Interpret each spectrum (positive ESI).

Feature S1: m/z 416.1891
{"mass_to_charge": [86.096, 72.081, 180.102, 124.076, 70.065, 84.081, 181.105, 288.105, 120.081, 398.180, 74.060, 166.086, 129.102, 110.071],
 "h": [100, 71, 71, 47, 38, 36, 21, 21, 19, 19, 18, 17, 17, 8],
 "label": ["C5H12N+", "C4H10N+", "C10H14NO2+", "C7H10NO+", "C4H8N+", "C5H10N+", "", "C14H12F2N5+ loss of C7H12O2", "C8H10N+", "C21H22F2N5O+ loss of H2O", "C3H8NO+", "C9H12NO2+", "C6H13N2O+", "C5H8N3+"]}
Tentative composition C21H24F2N5O2+. Confidence 0.53. RT = 210 s

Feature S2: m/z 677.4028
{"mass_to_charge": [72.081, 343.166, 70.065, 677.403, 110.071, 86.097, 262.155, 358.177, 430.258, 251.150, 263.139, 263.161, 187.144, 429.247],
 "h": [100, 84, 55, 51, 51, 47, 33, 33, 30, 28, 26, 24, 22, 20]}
Low-mass fragments fit 110.071 C5H8N3+, 86.097 C5H12N+, 72.081 C4H10N+, 70.065 C4H8N+. RT = 211 s

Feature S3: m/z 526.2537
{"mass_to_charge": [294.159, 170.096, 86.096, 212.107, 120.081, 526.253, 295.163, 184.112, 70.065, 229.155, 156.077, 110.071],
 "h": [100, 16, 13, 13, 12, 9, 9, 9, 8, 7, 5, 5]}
Low-mass fragments fit 170.096 C12H12N+, 156.077 C6H10N3O2+, 120.081 C8H10N+, 86.096 C5H12N+, 70.065 C4H8N+. Candidate ion formulas, none certain: C28H36N3O7+ (score 0.19, explains 100%). RT = 212 s

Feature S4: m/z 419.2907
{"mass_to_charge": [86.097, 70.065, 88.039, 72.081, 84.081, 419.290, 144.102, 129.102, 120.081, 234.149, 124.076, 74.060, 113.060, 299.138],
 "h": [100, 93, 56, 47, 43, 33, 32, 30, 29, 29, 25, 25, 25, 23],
 "label": ["C5H12N+", "C4H8N+", "C3H6NO2+", "C4H10N+", "C5H10N+", "C24H39N2O4+ (precursor)", "C7H14NO2+", "C6H13N2O+", "C8H10N+", "C14H20NO2+ loss of C10H19NO2", "C7H10NO+", "C3H8NO+", "C6H9O2+", ""]}
Tentative composition C24H39N2O4+. Confidence 0.55. RT = 213 s

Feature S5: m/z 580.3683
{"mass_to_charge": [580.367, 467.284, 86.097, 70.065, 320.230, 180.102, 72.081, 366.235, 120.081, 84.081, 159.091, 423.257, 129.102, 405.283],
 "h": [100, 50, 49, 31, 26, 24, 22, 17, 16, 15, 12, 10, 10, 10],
 "label": ["C27H51N5NaO7+ (precursor)", "", "C5H12N+", "C4H8N+", "", "C10H14NO2+", "C4H10N+", "", "C8H10N+", "C5H10N+", "C10H11N2+", "C19H36N4NaO5+ loss of C8H15NO2", "C6H13N2O+", ""]}
Tentative composition C27H51N5NaO7+. Confidence 0.55. RT = 213 s

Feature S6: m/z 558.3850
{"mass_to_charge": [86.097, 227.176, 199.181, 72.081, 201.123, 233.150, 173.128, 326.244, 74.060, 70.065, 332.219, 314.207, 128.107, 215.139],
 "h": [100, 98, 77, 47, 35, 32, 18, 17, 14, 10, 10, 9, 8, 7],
 "label": ["C5H12N+", "C12H23N2O2+", "C11H23N2O+", "C4H10N+", "C9H17N2O3+", "C10H21N2O4+", "C8H17N2O2+", "C17H32N3O3+", "C3H8NO+", "C4H8N+", "C15H30N3O5+", "C15H28N3O4+", "C7H14NO+", "C10H19N2O3+"]}
Tentatively CCC(C)C(NC(=O)C(N)CC(C)C)C(=O)NC(CO)C(=O)NC(CC(C)C)C(=O)NC(CC(C)C)C(=O)O or a related isomer (C27H51N5O7, [M+H]+). Confidence 0.52. RT = 214 s

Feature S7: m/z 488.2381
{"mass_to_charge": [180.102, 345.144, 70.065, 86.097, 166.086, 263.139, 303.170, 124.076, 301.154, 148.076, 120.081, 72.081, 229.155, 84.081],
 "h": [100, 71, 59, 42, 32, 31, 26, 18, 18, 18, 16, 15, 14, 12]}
Low-mass fragments fit 124.076 C7H10NO+, 120.081 C8H10N+, 86.097 C5H12N+, 84.081 C5H10N+, 72.081 C4H10N+, 70.065 C4H8N+. Candidate ion formulas, none certain: C25H34N3O7+ (score 0.26, explains 97%). RT = 214 s

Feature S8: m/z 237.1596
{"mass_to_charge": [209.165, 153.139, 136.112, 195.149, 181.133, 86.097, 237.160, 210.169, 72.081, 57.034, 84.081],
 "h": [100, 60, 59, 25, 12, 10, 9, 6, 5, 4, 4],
 "label": ["C12H21N2O+ loss of CO", "C9H17N2+ loss of C4H4O2", "C9H14N+ loss of C4H7NO2", "C11H19N2O+ loss of C2H2O", "C10H17N2O+ loss of C3H4O", "C5H12N+ loss of C8H9NO2", "C13H21N2O2+ (precursor)", "", "C4H10N+ loss of C9H11NO2", "C3H5O+ loss of C10H16N2O", "C5H10N+ loss of C8H11NO2"]}
Likely formula C13H20N2O2 ([M+H]+, ion C13H21N2O2+). Confidence 0.71. RT = 215 s

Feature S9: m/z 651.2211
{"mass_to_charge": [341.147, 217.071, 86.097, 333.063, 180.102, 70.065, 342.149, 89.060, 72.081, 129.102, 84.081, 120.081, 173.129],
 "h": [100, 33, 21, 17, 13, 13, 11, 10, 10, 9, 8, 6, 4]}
Low-mass fragments fit 120.081 C8H10N+, 89.060 C4H9O2+, 86.097 C5H12N+, 84.081 C5H10N+, 72.081 C4H10N+, 70.065 C4H8N+. RT = 217 s

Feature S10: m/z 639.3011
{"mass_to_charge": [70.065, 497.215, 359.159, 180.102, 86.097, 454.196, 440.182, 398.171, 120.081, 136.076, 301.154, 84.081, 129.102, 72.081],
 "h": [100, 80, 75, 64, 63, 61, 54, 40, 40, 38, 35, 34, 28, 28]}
Low-mass fragments fit 136.076 C8H10NO+, 129.102 C6H13N2O+, 120.081 C8H10N+, 86.097 C5H12N+, 84.081 C5H10N+, 72.081 C4H10N+, 70.065 C4H8N+. Candidate ion formulas, none certain: C33H43N4O9+ (score 0.13, explains 100%). RT = 217 s

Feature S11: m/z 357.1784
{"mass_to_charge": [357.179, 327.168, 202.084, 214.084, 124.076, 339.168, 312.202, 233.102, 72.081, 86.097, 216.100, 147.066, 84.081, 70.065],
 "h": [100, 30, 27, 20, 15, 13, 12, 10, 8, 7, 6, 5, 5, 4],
 "label": ["C18H26N2NaO4+ (precursor)", "C17H24N2NaO3+ loss of CH2O", "C10H13NNaO2+ loss of C8H13NO2", "C11H13NNaO2+ loss of C7H13NO2", "C7H10NO+", "C18H24N2NaO3+ loss of H2O", "", "C11H16NNaO3+•", "C4H10N+", "C5H12N+", "C11H15NNaO2+ loss of C7H11NO2", "C6H11O4+", "C5H10N+", "C4H8N+"]}
Tentative composition C18H26N2NaO4+. Confidence 0.55. RT = 218 s

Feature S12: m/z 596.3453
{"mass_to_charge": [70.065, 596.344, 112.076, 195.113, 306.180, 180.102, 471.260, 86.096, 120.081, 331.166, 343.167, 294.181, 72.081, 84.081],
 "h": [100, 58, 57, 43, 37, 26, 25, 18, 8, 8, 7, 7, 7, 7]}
Low-mass fragments fit 120.081 C8H10N+, 112.076 C6H10NO+, 86.096 C5H12N+, 84.081 C5H10N+, 72.081 C4H10N+, 70.065 C4H8N+. RT = 219 s

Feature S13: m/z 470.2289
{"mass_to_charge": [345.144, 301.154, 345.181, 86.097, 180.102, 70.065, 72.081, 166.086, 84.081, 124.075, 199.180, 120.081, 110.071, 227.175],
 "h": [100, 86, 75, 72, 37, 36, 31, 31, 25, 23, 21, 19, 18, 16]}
Low-mass fragments fit 120.081 C8H10N+, 110.071 C5H8N3+, 86.097 C5H12N+, 84.081 C5H10N+, 72.081 C4H10N+, 70.065 C4H8N+. Candidate ion formulas, none certain: C25H32N3O6+ (score 0.14, explains 100%). RT = 221 s

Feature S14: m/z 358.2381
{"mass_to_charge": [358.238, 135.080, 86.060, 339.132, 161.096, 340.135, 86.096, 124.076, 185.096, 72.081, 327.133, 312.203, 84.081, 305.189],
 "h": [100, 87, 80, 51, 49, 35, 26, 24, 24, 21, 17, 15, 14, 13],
 "label": ["C22H32NO3+ (precursor)", "C9H11O+", "C4H8NO+", "", "C11H13O+ loss of C11H19NO2", "", "C5H12N+", "C7H10NO+", "C13H13O+ loss of C9H19NO2", "C4H10N+", "", "", "C5H10N+", "C22H25O+ loss of 2 H2O + NH3"]}
Tentative composition C22H32NO3+. Confidence 0.80. RT = 221 s.
Structure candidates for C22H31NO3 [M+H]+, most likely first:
- CC(=O)NC1C(C)(C)C2CC3C(c4cc(C)c(O)c(C)c4)OCCC31C2 (4%)
- CCOc1ccc(C2OCCC34CC(CC23)C(C)(C)C4NC(C)=O)cc1 (4%)
- COc1cc(C)ccc1C1OCCC23CC(CC12)C(C)(C)C3NC(C)=O (3%)
- something else (89%)

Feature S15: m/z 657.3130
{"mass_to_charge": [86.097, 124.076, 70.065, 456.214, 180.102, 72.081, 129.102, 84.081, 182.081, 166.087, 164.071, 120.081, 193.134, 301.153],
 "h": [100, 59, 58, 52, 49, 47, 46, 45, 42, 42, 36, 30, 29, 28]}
Low-mass fragments fit 124.076 C7H10NO+, 120.081 C8H10N+, 86.097 C5H12N+, 84.081 C5H10N+, 72.081 C4H10N+, 70.065 C4H8N+. RT = 223 s

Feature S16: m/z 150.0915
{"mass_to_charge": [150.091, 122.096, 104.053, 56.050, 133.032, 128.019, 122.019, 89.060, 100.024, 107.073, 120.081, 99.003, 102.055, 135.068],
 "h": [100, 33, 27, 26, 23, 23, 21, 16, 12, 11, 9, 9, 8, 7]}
Tentative composition C9H12NO+. RT = 224 s

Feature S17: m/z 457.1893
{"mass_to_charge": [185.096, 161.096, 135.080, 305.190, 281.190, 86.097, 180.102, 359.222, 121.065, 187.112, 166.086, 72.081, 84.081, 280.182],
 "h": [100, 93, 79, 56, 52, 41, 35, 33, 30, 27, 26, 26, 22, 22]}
Low-mass fragments fit 135.080 C9H11O+, 121.065 C8H9O+, 86.097 C5H12N+, 84.081 C5H10N+, 72.081 C4H10N+. Candidate ion formulas, none certain: C23H29N4O4S+ (score 0.09, explains 96%). RT = 224 s

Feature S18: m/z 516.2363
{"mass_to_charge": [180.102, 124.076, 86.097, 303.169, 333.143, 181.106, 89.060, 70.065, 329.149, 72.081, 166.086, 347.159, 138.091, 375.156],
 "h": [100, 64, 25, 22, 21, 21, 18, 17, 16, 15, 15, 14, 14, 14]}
Low-mass fragments fit 138.091 C8H12NO+, 124.076 C7H10NO+, 89.060 C4H9O2+, 86.097 C5H12N+, 72.081 C4H10N+, 70.065 C4H8N+. Candidate ion formulas, none certain: C23H38N3O8S+ (score 0.23, explains 96%). RT = 224 s

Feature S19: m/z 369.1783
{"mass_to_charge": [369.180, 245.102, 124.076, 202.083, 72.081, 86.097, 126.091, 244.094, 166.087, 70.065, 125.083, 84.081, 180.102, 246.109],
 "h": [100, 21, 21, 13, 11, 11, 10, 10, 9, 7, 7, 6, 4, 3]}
Low-mass fragments fit 166.087 C9H12NO2+, 126.091 C7H12NO+, 124.076 C7H10NO+, 86.097 C5H12N+, 84.081 C5H10N+, 72.081 C4H10N+, 70.065 C4H8N+. RT = 226 s

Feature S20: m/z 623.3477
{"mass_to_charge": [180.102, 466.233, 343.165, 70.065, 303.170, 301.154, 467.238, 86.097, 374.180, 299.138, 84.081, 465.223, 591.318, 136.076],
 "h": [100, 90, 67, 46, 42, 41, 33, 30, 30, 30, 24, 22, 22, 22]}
Low-mass fragments fit 136.076 C8H10NO+, 86.097 C5H12N+, 84.081 C5H10N+, 70.065 C4H8N+. RT = 226 s

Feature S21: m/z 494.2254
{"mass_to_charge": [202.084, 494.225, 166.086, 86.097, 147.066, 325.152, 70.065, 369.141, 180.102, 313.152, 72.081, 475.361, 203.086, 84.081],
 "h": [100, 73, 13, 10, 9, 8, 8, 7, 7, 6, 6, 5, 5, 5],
 "label": ["C10H13NNaO2+", "C25H33N3NaO6+ (precursor)", "C9H12NO2+", "C5H12N+", "C6H11O4+", "C17H22N2NaO3+ loss of C8H11NO3", "C4H8N+", "C18H22N2NaO5+ loss of C7H11NO", "C10H14NO2+", "C16H22N2NaO3+ loss of C9H11NO3", "C4H10N+", "", "", "C5H10N+"]}
Tentative composition C25H33N3NaO6+. This ion alone may not settle the call. Confidence 0.60. RT = 227 s

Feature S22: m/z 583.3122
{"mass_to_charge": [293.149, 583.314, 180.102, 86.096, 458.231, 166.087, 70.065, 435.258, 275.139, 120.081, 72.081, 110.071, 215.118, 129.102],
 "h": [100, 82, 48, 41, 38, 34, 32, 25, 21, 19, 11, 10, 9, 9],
 "label": ["C15H21N2O4+", "C31H43N4O7+ (precursor)", "C10H14NO2+", "C5H12N+", "C29H32NO4+ loss of C2H11N3O3", "C9H12NO2+", "C4H8N+", "C22H35N4O5+ loss of C9H8O2", "C15H19N2O3+", "C8H10N+", "C4H10N+", "C5H8N3+", "C13H15N2O+", "C6H13N2O+"]}
Tentative composition C31H43N4O7+. Confidence 0.55. RT = 227 s

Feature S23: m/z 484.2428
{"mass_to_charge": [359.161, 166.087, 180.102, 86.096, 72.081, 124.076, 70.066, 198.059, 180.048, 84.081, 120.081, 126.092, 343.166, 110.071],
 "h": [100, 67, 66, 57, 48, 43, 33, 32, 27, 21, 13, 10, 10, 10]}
Low-mass fragments fit 126.092 C7H12NO+, 124.076 C7H10NO+, 120.081 C8H10N+, 110.071 C5H8N3+, 86.096 C5H12N+, 84.081 C5H10N+, 72.081 C4H10N+, 70.066 C4H8N+. RT = 227 s

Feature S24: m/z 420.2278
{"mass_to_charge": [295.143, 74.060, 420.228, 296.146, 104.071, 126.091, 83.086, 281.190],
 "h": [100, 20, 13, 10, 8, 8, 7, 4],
 "label": ["C18H19N2O2+ loss of C7H11NO", "C3H8NO+", "C25H30N3O3+ (precursor)", "", "C4H10NO2+", "C7H12NO+", "C6H11+", "C20H25O+ loss of C5H5N3O2"]}
Tentative composition C25H30N3O3+. Confidence 0.71. RT = 228 s

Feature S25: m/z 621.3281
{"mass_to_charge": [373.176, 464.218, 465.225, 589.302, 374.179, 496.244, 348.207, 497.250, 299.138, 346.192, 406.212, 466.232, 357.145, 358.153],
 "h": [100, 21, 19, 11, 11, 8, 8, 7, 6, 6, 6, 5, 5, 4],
 "label": ["C20H25N2O5+", "C26H30N3O5+ loss of C8H15NO2", "C26H31N3O5+•", "C33H41N4O6+ loss of CH4O", "", "C27H34N3O6+ loss of C7H11NO", "C22H26N3O+", "", "", "C22H24N3O+", "C24H28N3O3+", "C26H32N3O5+ loss of C8H13NO2", "C19H21N2O5+", ""]}
Tentative composition C34H45N4O7+. Confidence 0.74. RT = 229 s

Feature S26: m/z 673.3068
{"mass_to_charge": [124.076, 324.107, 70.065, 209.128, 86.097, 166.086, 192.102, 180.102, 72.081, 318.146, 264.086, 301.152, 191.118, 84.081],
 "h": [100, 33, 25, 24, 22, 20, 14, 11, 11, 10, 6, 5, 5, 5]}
Low-mass fragments fit 124.076 C7H10NO+, 86.097 C5H12N+, 72.081 C4H10N+, 70.065 C4H8N+. RT = 234 s

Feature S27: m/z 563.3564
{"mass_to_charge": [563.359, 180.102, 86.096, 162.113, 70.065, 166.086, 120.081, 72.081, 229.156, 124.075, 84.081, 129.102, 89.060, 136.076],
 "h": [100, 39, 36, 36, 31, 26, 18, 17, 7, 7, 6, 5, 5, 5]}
Low-mass fragments fit 162.113 C7H16NO3+, 136.076 C8H10NO+, 129.102 C6H13N2O+, 120.081 C8H10N+, 89.060 C4H9O2+, 86.096 C5H12N+, 84.081 C5H10N+, 72.081 C4H10N+, 70.065 C4H8N+. RT = 236 s

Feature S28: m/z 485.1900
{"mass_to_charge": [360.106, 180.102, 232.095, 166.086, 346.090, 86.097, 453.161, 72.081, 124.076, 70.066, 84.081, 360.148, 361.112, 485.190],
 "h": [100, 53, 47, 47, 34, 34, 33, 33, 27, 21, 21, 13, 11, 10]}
Low-mass fragments fit 124.076 C7H10NO+, 86.097 C5H12N+, 84.081 C5H10N+, 72.081 C4H10N+, 70.066 C4H8N+. RT = 237 s

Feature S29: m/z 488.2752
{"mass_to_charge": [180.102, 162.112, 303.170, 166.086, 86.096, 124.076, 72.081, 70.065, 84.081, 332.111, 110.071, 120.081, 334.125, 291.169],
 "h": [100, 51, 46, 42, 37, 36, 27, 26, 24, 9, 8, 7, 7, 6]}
Low-mass fragments fit 162.112 C7H16NO3+, 124.076 C7H10NO+, 120.081 C8H10N+, 110.071 C5H8N3+, 86.096 C5H12N+, 84.081 C5H10N+, 72.081 C4H10N+, 70.065 C4H8N+. Candidate ion formulas, none certain: C26H38N3O6+ (score 0.35, explains 80%). RT = 239 s

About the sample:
Sample origin: Homo sapiens
MS platform: Q Exactive
Preparation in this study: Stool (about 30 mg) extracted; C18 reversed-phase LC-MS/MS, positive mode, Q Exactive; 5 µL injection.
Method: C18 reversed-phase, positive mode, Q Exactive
Material: feces
Clinical group: inflammatory bowel disease
Title: SEED - Hyperbaric
MassIVE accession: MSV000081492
